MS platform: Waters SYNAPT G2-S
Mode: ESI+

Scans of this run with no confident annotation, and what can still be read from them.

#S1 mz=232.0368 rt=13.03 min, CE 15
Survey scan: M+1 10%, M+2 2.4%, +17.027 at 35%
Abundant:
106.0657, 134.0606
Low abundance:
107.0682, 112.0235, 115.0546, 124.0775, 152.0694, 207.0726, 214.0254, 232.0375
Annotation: Ion formula probably C8H11NO5P+. A better scan would help confirm this.
Peak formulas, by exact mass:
106.0657 C7H8N+
134.0606 C8H8NO+
214.0254 C8H9NO4P+
232.0375 C8H11NO5P+ precursor
Structure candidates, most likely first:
Pyridoxine phosphate, Cc1ncc(COP(=O)(O)O)c(CO)c1O as [M+H-H2O]+, p=33%
C=C1C(=O)C(C)=NC=C1COP(=O)(O)O as [M+H]+, p=3%
something else, p=64%

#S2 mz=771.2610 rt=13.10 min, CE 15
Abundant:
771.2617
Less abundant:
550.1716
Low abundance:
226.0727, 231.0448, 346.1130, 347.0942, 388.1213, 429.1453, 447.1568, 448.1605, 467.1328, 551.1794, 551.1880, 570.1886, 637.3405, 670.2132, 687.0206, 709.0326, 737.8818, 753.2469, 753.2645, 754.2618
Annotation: C28H48N2NaO21+; most likely C28H48N2O21 as [M+Na]+. No structure assigned. Likely class: Organooxygen compounds. The spectrum may be mixed.
Peak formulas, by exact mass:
388.1213 C14H23NNaO10+
447.1568 C16H28N2NaO11+
570.1886 C18H36NO19+
771.2617 C28H48N2NaO21+ precursor
Structure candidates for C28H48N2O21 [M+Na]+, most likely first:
alpha-Galp-(1->3)-Galp-(1->4)-GlcpNAc-(1->6)-GalpNAc, CC(=O)NC1C(O)OC(COC2OC(CO)C(OC3OC(CO)C(O)C(OC4OC(CO)C(O)C(O)C4O)C3O)C(O)C2NC(C)=O)C(O)C1O, p=21%
alpha-Manp-(1->3)-Manp-(1->4)-GlcpNAc-(1->4)-GlcpNAc, CC(=O)NC1C(O)OC(CO)C(OC2OC(CO)C(OC3OC(CO)C(O)C(OC4OC(CO)C(O)C(O)C4O)C3O)C(O)C2NC(C)=O)C1O, p=18%
CC(=O)NC1C(O)OC(COC2OC(CO)C(OC3OC(CO)C(OC4OC(CO)C(O)C(O)C4O)C(O)C3O)C(O)C2NC(C)=O)C(O)C1O, p=11%
Glycan Man2a, CC(=O)NC1C(O)OC(CO)C(OC2OC(CO)C(OC3OC(COC4OC(CO)C(O)C(O)C4O)C(O)C(O)C3O)C(O)C2NC(C)=O)C1O, p=11%
CC(=O)NC1C(O)OC(CO)C(OC2OC(CO)C(OC3OC(CO)C(OC4OC(CO)C(O)C(O)C4O)C(O)C3O)C(O)C2NC(C)=O)C1O, p=7%
something else, p=32%

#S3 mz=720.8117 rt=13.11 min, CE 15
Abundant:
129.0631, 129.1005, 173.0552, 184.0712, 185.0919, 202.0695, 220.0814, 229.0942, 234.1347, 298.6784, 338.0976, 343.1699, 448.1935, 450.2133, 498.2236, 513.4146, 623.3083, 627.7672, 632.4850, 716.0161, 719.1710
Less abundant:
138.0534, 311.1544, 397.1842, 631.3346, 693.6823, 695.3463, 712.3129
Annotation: Fragments with one fitting formula: 173.0552 C6H9N2O4+. The spectrum may be mixed.

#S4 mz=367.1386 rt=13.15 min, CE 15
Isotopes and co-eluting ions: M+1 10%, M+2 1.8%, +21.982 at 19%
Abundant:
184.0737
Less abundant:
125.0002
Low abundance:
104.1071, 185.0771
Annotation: [2M+H]+ of C5H14NO4P, probably Phosphocholine, C[N+](C)(C)CCOP(=O)([O-])O. Another ion of the same compound would help confirm this.
Peak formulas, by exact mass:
104.1071 C5H14NO+ choline
125.0002 C2H6O4P+
184.0737 C5H15NO4P+ phosphocholine head group

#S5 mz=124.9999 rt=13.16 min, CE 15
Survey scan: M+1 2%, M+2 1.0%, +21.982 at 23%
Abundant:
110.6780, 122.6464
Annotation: Composition C2H6O4P+; not identified further. May be an in-source fragment. Much of the strong signal is not assigned to this ion.

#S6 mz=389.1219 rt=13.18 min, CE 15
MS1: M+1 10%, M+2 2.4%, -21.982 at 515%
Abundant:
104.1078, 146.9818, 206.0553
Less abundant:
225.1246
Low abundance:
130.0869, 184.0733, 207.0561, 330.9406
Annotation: [2M+Na]+ of C5H14NO4P; best candidate, uncertain: Phosphocholine, C[N+](C)(C)CCOP(=O)([O-])O. Another ion of the same compound would help confirm this.
Peak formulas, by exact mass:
104.1078 C5H14NO+
130.0869 C6H12NO2+
206.0553 C5H14NNaO4P+
225.1246 C9H22O4P+

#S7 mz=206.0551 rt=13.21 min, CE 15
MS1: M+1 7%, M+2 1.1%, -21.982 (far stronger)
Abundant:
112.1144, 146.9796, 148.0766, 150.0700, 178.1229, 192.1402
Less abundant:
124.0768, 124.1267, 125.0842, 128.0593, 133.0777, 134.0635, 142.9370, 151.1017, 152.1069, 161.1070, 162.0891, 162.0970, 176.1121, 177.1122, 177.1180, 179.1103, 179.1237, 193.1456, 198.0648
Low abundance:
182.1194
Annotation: Ion formula probably C5H14NNaO4P+. Another ion of the same compound would help confirm this. Much of the strong signal is not assigned to this ion.

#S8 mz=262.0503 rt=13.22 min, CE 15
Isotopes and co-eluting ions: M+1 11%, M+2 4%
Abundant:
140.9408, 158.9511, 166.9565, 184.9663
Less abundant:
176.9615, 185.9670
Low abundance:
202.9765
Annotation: Reads as inorganic or metal-containing ion.
